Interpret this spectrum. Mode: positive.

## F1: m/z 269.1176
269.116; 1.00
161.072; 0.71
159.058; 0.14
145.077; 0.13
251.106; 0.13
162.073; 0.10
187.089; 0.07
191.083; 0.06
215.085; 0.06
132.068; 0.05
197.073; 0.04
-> Precursor loses H2O to 251.106. Tentative formulas, best first: C10H22O6P+ 0.76; C9H21N2O5S+ 0.13. Top candidate: [M+H]+ of C10H21O6P. Under C10H22O6P+: peaks explained: 251.106 C10H20O5P+, 215.085 C10H16O3P+, 191.083 C8H16O3P+. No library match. It comes off at 0.5 min.
